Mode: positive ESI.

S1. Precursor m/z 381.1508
201.0885 -> 18 C13H13O2+
215.1042 -> 25 C14H15O2+
225.0883 -> 15
229.0833 -> 20 C14H13O3+
229.1194 -> 21 C15H17O2+
231.0988 -> 14 C14H15O3+
243.0984 -> 37 C15H15O3+
247.0932 -> 15 C14H15O4+
257.1138 -> 28 C16H17O3+
261.1086 -> 22 C15H17O4+
271.0928 -> 23 C16H15O4+
271.1293 -> 19 C17H19O3+
275.0874 -> 14 C15H15O5+
275.1239 -> 26 C16H19O4+
285.1083 -> 30 C17H17O4+ loss of C2H8O4
289.1020 -> 26
289.1387 -> 15
303.1174 -> 43
313.1034 -> 16 C18H17O5+ loss of CH8O3
317.1334 -> 29 C18H21O5+ loss of CH2O2 + H2O
321.1299 -> 22 C17H21O6+ loss of C2H4O2
331.1120 -> 31
335.1435 -> 19
345.1288 -> 26 C19H21O6+ loss of 2 H2O
349.1245 -> 22 C18H21O7+ loss of CH4O
349.1367 -> 28
363.1375 -> 37
381.1492 -> 100 precursor
Call: Likely formula C19H24O8 ([M+H]+, ion C19H25O8+). (p = 0.95). RT = 4.5 min

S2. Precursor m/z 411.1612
227.1037 -> 26 C15H15O2+
231.0985 -> 21 C14H15O3+
241.0825 -> 20
245.1142 -> 22 C15H17O3+
255.0984 -> 24
259.0930 -> 24 C15H15O4+
259.1297 -> 20 C16H19O3+
269.1138 -> 26 C17H17O3+
273.1086 -> 31 C16H17O4+
287.0866 -> 21
287.1241 -> 34 C17H19O4+
301.1028 -> 33 C17H17O5+
305.1334 -> 21
315.1187 -> 44 C18H19O5+ loss of C2H8O4
319.1107 -> 29
333.0926 -> 29 C17H17O7+ loss of C3H10O2
333.1279 -> 45
343.1131 -> 24 C19H19O6+ loss of CH8O3
347.1425 -> 28
351.1410 -> 19 C18H23O7+ loss of C2H4O2
361.1225 -> 50
365.1543 -> 22 C19H25O7+ loss of CH2O2
375.1389 -> 31 C20H23O7+ loss of 2 H2O
379.0935 -> 19
379.1429 -> 41
393.1135 -> 22
393.1508 -> 46 C20H25O8+ loss of H2O
411.1587 -> 100 precursor
Call: Likely formula C20H26O9 ([M+H]+, ion C20H27O9+). (p = 0.93). RT = 4.5 min

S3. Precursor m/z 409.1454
215.1040 -> 10 C14H15O2+
243.0985 -> 14 C15H15O3+
257.1140 -> 13 C16H17O3+
271.0930 -> 17 C16H15O4+
271.1294 -> 11 C17H19O3+
285.1081 -> 17 C17H17O4+
285.1450 -> 10 C18H21O3+
289.1022 -> 12
299.0873 -> 11 C17H15O5+
299.1241 -> 14 C18H19O4+
303.1180 -> 18 C17H19O5+
313.1030 -> 14 C18H17O5+ loss of C2H8O4
313.1393 -> 16 C19H21O4+ loss of CH4O5
317.0952 -> 13
317.1317 -> 13
331.1120 -> 25
331.1473 -> 13
345.1260 -> 12
349.1250 -> 15 C18H21O7+ loss of C2H4O2
359.1068 -> 18
359.1428 -> 13
363.1374 -> 13
373.1595 -> 11
377.1212 -> 18
377.1630 -> 14
391.1354 -> 24 C20H23O8+ loss of H2O
391.1730 -> 16
409.1437 -> 100 precursor
Call: Composition C20H25O9+; not identified further. (p = 1.00). RT = 4.5 min

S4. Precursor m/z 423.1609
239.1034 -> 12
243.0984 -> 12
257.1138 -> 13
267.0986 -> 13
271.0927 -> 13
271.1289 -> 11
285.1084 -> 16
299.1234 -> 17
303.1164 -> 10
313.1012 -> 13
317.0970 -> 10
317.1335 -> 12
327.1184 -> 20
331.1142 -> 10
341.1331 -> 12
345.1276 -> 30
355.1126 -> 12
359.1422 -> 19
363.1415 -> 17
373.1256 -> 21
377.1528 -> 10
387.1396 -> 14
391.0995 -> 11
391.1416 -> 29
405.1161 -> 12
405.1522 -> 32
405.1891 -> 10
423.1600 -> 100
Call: Likely formula C21H26O9 ([M+H]+, ion C21H27O9+). RT = 4.6 min

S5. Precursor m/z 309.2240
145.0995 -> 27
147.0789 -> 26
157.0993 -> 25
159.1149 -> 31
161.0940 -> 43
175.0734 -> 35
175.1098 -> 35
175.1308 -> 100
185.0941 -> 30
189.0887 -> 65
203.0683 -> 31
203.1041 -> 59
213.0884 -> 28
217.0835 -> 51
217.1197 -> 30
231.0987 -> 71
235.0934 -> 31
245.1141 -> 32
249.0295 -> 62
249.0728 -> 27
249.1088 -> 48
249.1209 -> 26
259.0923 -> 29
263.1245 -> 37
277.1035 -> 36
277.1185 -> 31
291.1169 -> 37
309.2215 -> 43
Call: Composition C15H33O6+; not identified further. This scan alone may not settle the call. Some main peaks are unassigned, so the spectrum may be mixed. RT = 4.6 min

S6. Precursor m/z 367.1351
173.0941 -> 14 C12H13O+
201.0887 -> 24 C13H13O2+
203.1044 -> 16 C13H15O2+
215.1040 -> 20 C14H15O2+
229.0831 -> 24 C14H13O3+
229.1198 -> 16 C15H17O2+
243.0985 -> 24 C15H15O3+
243.1350 -> 14 C16H19O2+
247.0934 -> 18 C14H15O4+
257.0770 -> 14 C15H13O4+
257.1139 -> 18 C16H17O3+
261.1088 -> 25 C15H17O4+
271.0929 -> 17 C16H15O4+ loss of C2H8O4
271.1294 -> 20 C17H19O3+ loss of CH4O5
275.0868 -> 15
275.1234 -> 16
289.1030 -> 34 C16H17O5+ loss of C2H6O3
289.1396 -> 21 C17H21O4+ loss of CH2O4
303.1550 -> 14
307.1142 -> 18 C16H19O6+ loss of C2H4O2
317.0969 -> 18
317.1324 -> 14
321.1277 -> 18
331.1493 -> 19
335.1088 -> 20 C17H19O7+ loss of CH4O
349.1226 -> 24
349.1581 -> 19
367.1331 -> 100 precursor
Call: Likely formula C18H22O8 ([M+H]+, ion C18H23O8+). (p = 0.87). RT = 4.6 min

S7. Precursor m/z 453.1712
255.0983 -> 13 C16H15O3+
269.1137 -> 13 C17H17O3+
273.1084 -> 12 C16H17O4+
283.0927 -> 13
297.1084 -> 18
301.1028 -> 16 C17H17O5+
311.1241 -> 15 C19H19O4+
315.1170 -> 18
325.1030 -> 14 C19H17O5+
329.1334 -> 19 C19H21O5+
343.1126 -> 23 C19H19O6+
347.1062 -> 12
357.1287 -> 27 C20H21O6+ loss of C2H8O4
361.1211 -> 18
371.1449 -> 13 C21H23O6+ loss of CH6O4
375.1023 -> 15 C19H19O8+ loss of C3H10O2
375.1405 -> 28 C20H23O7+ loss of C2H6O3
385.1245 -> 18 C21H21O7+ loss of CH8O3
389.1205 -> 16
403.0985 -> 13
403.1357 -> 34
417.1503 -> 19 C22H25O8+ loss of 2 H2O
421.1096 -> 16
421.1509 -> 36
421.1900 -> 12
435.1245 -> 15
435.1628 -> 36
453.1698 -> 100 precursor
Call: Likely formula C22H28O10 ([M+H]+, ion C22H29O10+). (p = 0.81). RT = 4.6 min

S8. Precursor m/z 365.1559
189.0887 -> 22 C12H13O2+
199.1091 -> 25 C14H15O+
213.0882 -> 27 C14H13O2+
217.0835 -> 21 C13H13O3+
217.1198 -> 20 C14H17O2+
227.1038 -> 31 C15H15O2+
231.0989 -> 28 C14H15O3+
241.1193 -> 33 C16H17O2+
245.1140 -> 36 C15H17O3+
259.0929 -> 30 C15H15O4+
259.1289 -> 29 C16H19O3+
269.1140 -> 33 C17H17O3+ loss of C2H8O4
273.1069 -> 26
287.0874 -> 23 C16H15O5+ loss of C3H10O2
287.1238 -> 44 C17H19O4+ loss of C2H6O3
301.1151 -> 25
301.1401 -> 29 C18H21O4+ loss of CH2O2 + H2O
305.0964 -> 26
305.1351 -> 25 C17H21O5+ loss of C2H4O2
315.1174 -> 30
319.1491 -> 29 C18H23O5+ loss of CH2O2
329.1340 -> 23 C19H21O5+ loss of 2 H2O
333.1044 -> 29
333.1304 -> 21 C18H21O6+ loss of CH4O
333.1418 -> 36
347.1426 -> 49
347.2282 -> 23
365.1553 -> 100 precursor
Call: Likely formula C19H24O7 ([M+H]+, ion C19H25O7+). (p = 0.94). RT = 4.6 min

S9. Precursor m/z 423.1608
239.1037 -> 10 C16H15O2+
243.0982 -> 10 C15H15O3+
253.1189 -> 10 C17H17O2+
257.1139 -> 14 C16H17O3+
267.0984 -> 13
271.0932 -> 11 C16H15O4+
271.1294 -> 13 C17H19O3+
285.1086 -> 19 C17H17O4+
299.1242 -> 19 C18H19O4+
303.1172 -> 12
313.1022 -> 14 C18H17O5+
313.1382 -> 10
317.1336 -> 17 C18H21O5+
327.1184 -> 20 C19H19O5+ loss of C2H8O4
331.1147 -> 12 C18H19O6+ loss of C3H8O3
345.0924 -> 12 C18H17O7+ loss of C3H10O2
345.1277 -> 24
355.1133 -> 11 C20H19O6+ loss of CH8O3
359.1425 -> 15
363.1413 -> 15
373.1228 -> 22 C20H21O7+ loss of CH6O2
377.1538 -> 16 C20H25O7+ loss of CH2O2
387.1399 -> 16 C21H23O7+ loss of 2 H2O
391.1401 -> 27
405.1146 -> 12
405.1515 -> 29
405.1885 -> 10
423.1595 -> 100 precursor
Call: Likely formula C21H26O9 ([M+H]+, ion C21H27O9+). (p = 0.85). RT = 4.7 min

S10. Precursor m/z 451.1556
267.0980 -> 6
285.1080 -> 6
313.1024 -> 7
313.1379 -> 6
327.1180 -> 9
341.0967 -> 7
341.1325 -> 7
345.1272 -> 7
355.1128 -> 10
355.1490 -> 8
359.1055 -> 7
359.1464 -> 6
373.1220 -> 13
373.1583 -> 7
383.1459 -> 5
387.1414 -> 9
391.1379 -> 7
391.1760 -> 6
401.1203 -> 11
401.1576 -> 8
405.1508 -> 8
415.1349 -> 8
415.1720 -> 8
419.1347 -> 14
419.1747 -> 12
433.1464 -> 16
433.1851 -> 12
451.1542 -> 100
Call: Composition C22H27O10+; not identified further. This scan alone may not settle the call. RT = 4.7 min

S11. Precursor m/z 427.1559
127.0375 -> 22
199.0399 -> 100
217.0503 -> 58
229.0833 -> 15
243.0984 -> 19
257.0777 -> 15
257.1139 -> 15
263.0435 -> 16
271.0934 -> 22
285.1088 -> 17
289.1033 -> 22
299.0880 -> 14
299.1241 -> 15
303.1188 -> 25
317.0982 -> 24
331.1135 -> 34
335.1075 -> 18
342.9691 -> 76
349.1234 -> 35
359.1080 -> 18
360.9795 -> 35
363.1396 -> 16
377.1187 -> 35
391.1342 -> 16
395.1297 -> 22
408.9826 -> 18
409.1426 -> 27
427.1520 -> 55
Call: Mass differences fit CH4O to 395.1297, 2 H2O to 391.1342, CH2O2 + H2O to 363.1396. By mass alone: 127.0375 C6H7O3+. No confident formula. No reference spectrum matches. RT = 4.7 min

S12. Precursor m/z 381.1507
201.0885 -> 15 C13H13O2+
215.1039 -> 21 C14H15O2+
229.0830 -> 16 C14H13O3+
229.1193 -> 20 C15H17O2+
233.1142 -> 12 C14H17O3+
243.0985 -> 25 C15H15O3+
247.0932 -> 12 C14H15O4+
257.1140 -> 24 C16H17O3+
261.1086 -> 20 C15H17O4+
271.0924 -> 20 C16H15O4+
271.1293 -> 14 C17H19O3+
275.1238 -> 21 C16H19O4+
285.1086 -> 25 C17H17O4+ loss of C2H8O4
285.1449 -> 12 C18H21O3+ loss of CH4O5
289.1016 -> 22
289.1394 -> 13 C17H21O4+ loss of C2H4O4
303.1184 -> 42 C17H19O5+ loss of C2H6O3
313.1033 -> 12 C18H17O5+ loss of CH8O3
317.1326 -> 21
321.1265 -> 21
331.1123 -> 27
335.1440 -> 21 C18H23O6+ loss of CH2O2
345.1293 -> 15 C19H21O6+ loss of 2 H2O
345.1649 -> 13
349.1240 -> 24 C18H21O7+ loss of CH4O
349.1361 -> 16
363.1382 -> 33 C19H23O7+ loss of H2O
381.1476 -> 100 precursor
Call: Likely formula C19H24O8 ([M+H]+, ion C19H25O8+). (p = 0.89). RT = 4.7 min

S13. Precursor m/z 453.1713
269.1137 -> 13 C17H17O3+
273.1080 -> 11 C16H17O4+
283.0925 -> 11
297.1083 -> 15
311.1246 -> 11 C19H19O4+
315.1181 -> 20 C18H19O5+
325.1029 -> 11 C19H17O5+
329.1336 -> 19 C19H21O5+
339.1177 -> 11 C20H19O5+
343.1129 -> 24 C19H19O6+
347.1434 -> 12
357.1288 -> 26 C20H21O6+ loss of C2H8O4
361.1221 -> 20
375.1021 -> 14 C19H19O8+ loss of C3H10O2
375.1385 -> 34 C20H23O7+ loss of C2H6O3
385.1235 -> 14 C21H21O7+ loss of CH8O3
389.1171 -> 14 C20H21O8+ loss of C2H8O2
389.1558 -> 16 C21H25O7+ loss of CH2O2 + H2O
393.1489 -> 13 C20H25O8+ loss of C2H4O2
403.1349 -> 30 C21H23O8+ loss of CH6O2
407.1296 -> 13 C20H23O9+ loss of C2H6O
407.1635 -> 13
417.1499 -> 20 C22H25O8+ loss of 2 H2O
421.1085 -> 13
421.1494 -> 28
435.1237 -> 13
435.1617 -> 33
453.1694 -> 100 precursor
Call: Likely formula C22H28O10 ([M+H]+, ion C22H29O10+). (p = 0.90). RT = 4.8 min

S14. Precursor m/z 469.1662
271.0932 -> 17 C16H15O4+
285.1088 -> 18 C17H17O4+
313.1026 -> 21
317.0977 -> 13 C17H17O6+
327.1191 -> 15 C19H19O5+
331.1128 -> 23 C18H19O6+
341.0984 -> 20 C19H17O6+
341.1342 -> 15 C20H21O5+
345.1288 -> 24 C19H21O6+
355.1129 -> 14 C20H19O6+
359.1071 -> 26 C19H19O7+
359.1436 -> 14 C20H23O6+
373.1237 -> 31 C20H21O7+ loss of C2H8O4
373.1601 -> 16 C21H25O6+ loss of CH4O5
377.1166 -> 20
387.1023 -> 15 C20H19O8+ loss of C2H10O3
391.1356 -> 37 C20H23O8+ loss of C2H6O3
401.1196 -> 18 C21H21O8+ loss of CH8O3
401.1521 -> 15
405.1111 -> 14
405.1512 -> 20
409.1421 -> 14
419.1307 -> 38
419.1684 -> 14
433.1457 -> 20 C22H25O9+ loss of 2 H2O
437.1440 -> 31
451.1570 -> 33
469.1642 -> 100 precursor
Call: Ion formula probably C22H29O11+. (p = 0.75). RT = 4.8 min

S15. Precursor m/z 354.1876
155.1047 -> 4 C9H15O2+
157.0992 -> 4 C12H13+
161.0941 -> 6 C11H13O+
166.0842 -> 9 C9H12NO2+
175.1096 -> 7 C12H15O+
185.0938 -> 3 C13H13O+
202.1200 -> 13 C13H16NO+
203.1042 -> 8 C13H15O2+
205.1198 -> 4 C13H17O2+
206.1148 -> 4 C12H16NO2+
207.1354 -> 3 C13H19O2+
217.1196 -> 4 C14H17O2+
226.1045 -> 4 C11H16NO4+
230.1142 -> 6
234.1092 -> 4 C13H16NO3+
234.1460 -> 15 C14H20NO2+
262.1036 -> 5
262.1404 -> 18 C15H20NO3+ loss of C3H8O3
276.1184 -> 4
280.1142 -> 5 C14H18NO5+ loss of C4H10O
294.1302 -> 6 C15H20NO5+ loss of C3H8O
294.1664 -> 61 C16H24NO4+ loss of C2H4O2
304.1138 -> 4
322.1247 -> 13
322.1601 -> 9 C17H24NO5+ loss of CH4O
336.1397 -> 5
336.2131 -> 4
354.1867 -> 100 precursor
Call: Likely formula C18H27NO6 ([M+H]+, ion C18H28NO6+). (p = 0.89). RT = 4.9 min.
Structure candidates for C18H27NO6 [M+H]+, most likely first: COC(=O)CC1C(C(C)=CC=CC(C)C(=O)OC)CNC1C(=O)OC (in silico) 0.14; something else 0.86

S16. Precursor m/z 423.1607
239.1034 -> 9 C16H15O2+
243.0985 -> 9 C15H15O3+
253.1192 -> 8 C17H17O2+
257.1138 -> 12 C16H17O3+
267.0984 -> 12
271.0930 -> 12 C16H15O4+
271.1295 -> 11 C17H19O3+
285.1082 -> 17 C17H17O4+
299.1240 -> 13 C18H19O4+
303.1183 -> 10 C17H19O5+
313.1026 -> 14 C18H17O5+
317.1332 -> 14
327.1187 -> 18 C19H19O5+ loss of C2H8O4
327.1543 -> 10 C20H23O4+ loss of CH4O5
331.1118 -> 15
331.1474 -> 9
345.1284 -> 28 C19H21O6+ loss of C2H6O3
359.1425 -> 16
363.1014 -> 8
363.1373 -> 15
373.1227 -> 23 C20H21O7+ loss of CH6O2
377.1542 -> 12 C20H25O7+ loss of CH2O2
387.1385 -> 13 C21H23O7+ loss of 2 H2O
391.0958 -> 10
391.1403 -> 21
405.1494 -> 25 C21H25O8+ loss of H2O
405.1864 -> 10
423.1577 -> 100 precursor
Call: Likely formula C21H26O9 ([M+H]+, ion C21H27O9+). (p = 0.86). RT = 4.9 min

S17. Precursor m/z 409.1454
229.0830 -> 9 C14H13O3+
243.0987 -> 11 C15H15O3+
257.1138 -> 9 C16H17O3+
271.0928 -> 12 C16H15O4+
271.1292 -> 10 C17H19O3+
285.1085 -> 15 C17H17O4+
285.1451 -> 10 C18H21O3+
289.1025 -> 10
299.0873 -> 10 C17H15O5+
299.1237 -> 11 C18H19O4+
303.1180 -> 12 C17H19O5+
313.1035 -> 13 C18H17O5+ loss of C2H8O4
313.1393 -> 13 C19H21O4+ loss of CH4O5
317.0969 -> 11
317.1318 -> 10
331.1132 -> 19 C18H19O6+ loss of C2H6O3
331.1486 -> 12
345.1269 -> 10
349.1220 -> 13
359.1070 -> 14 C19H19O7+ loss of CH6O2
359.1432 -> 12
363.1387 -> 11 C19H23O7+ loss of CH2O2
373.1597 -> 10
377.1206 -> 17
377.1597 -> 10
391.1345 -> 17 C20H23O8+ loss of H2O
391.1717 -> 16
409.1431 -> 100 precursor
Call: Likely formula C20H24O9 ([M+H]+, ion C20H25O9+). (p = 0.87). RT = 4.9 min

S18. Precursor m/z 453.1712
255.0981 -> 10 C16H15O3+
269.1136 -> 10 C17H17O3+
297.1087 -> 14
301.1029 -> 10 C17H17O5+
311.1236 -> 9 C19H19O4+
315.1186 -> 16 C18H19O5+
325.1037 -> 10 C19H17O5+
329.1339 -> 15 C19H21O5+
333.1276 -> 8
339.1190 -> 9 C20H19O5+
343.1127 -> 15 C19H19O6+
347.1436 -> 9 C19H23O6+
357.1289 -> 19 C20H21O6+ loss of C2H8O4
361.1223 -> 14
375.1033 -> 10 C19H19O8+ loss of C3H10O2
375.1400 -> 23 C20H23O7+ loss of C2H6O3
385.1244 -> 10 C21H21O7+ loss of CH8O3
389.1197 -> 9 C20H21O8+ loss of C2H8O2
389.1558 -> 12 C21H25O7+ loss of CH2O2 + H2O
393.1518 -> 8
403.1350 -> 21 C21H23O8+ loss of CH6O2
407.1292 -> 8 C20H23O9+ loss of C2H6O
407.1656 -> 10 C21H27O8+ loss of CH2O2
417.1499 -> 12 C22H25O8+ loss of 2 H2O
421.1094 -> 9
421.1490 -> 20
435.1611 -> 20 C22H27O9+ loss of H2O
453.1691 -> 100 precursor
Call: Likely formula C22H28O10 ([M+H]+, ion C22H29O10+). (p = 0.88). RT = 4.9 min

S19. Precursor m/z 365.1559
157.0993 -> 13 C12H13+
185.0938 -> 13 C13H13O+
199.1093 -> 16 C14H15O+
213.0885 -> 17 C14H13O2+
215.1044 -> 12 C14H15O2+
217.0835 -> 12 C13H13O3+
217.1198 -> 13 C14H17O2+
227.0673 -> 11
227.1039 -> 23 C15H15O2+
231.0987 -> 15 C14H15O3+
241.1193 -> 21 C16H17O2+
245.1142 -> 18 C15H17O3+
255.0985 -> 17 C16H15O3+
259.0926 -> 13 C15H15O4+
259.1300 -> 21 C16H19O3+
269.1140 -> 19 C17H17O3+ loss of C2H8O4
273.1074 -> 20
287.0871 -> 17 C16H15O5+ loss of C3H10O2
287.1234 -> 30 C17H19O4+ loss of C2H6O3
301.1389 -> 19 C18H21O4+ loss of CH2O2 + H2O
305.0971 -> 17
305.1322 -> 20
315.1168 -> 19
319.1491 -> 17 C18H23O5+ loss of CH2O2
329.1349 -> 15 C19H21O5+ loss of 2 H2O
333.1302 -> 21 C18H21O6+ loss of CH4O
347.1422 -> 25
365.1541 -> 100 precursor
Call: Likely formula C19H24O7 ([M+H]+, ion C19H25O7+). (p = 0.86). RT = 4.9 min

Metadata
Acquired on: Orbitrap Fusion
Study design: Interlaboratory comparison of LC-MS profiling of marine dissolved organic matter and algal extracts. Samples include algal extract alone, a marine DOM matrix, and mixtures of algal extract with the matrix at different proportions.
Preparation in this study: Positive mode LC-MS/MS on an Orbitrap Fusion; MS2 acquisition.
Method: positive mode, MS2, Orbitrap Fusion
Dataset: DOM Interlab-LCMS 2021 - lab20
Repository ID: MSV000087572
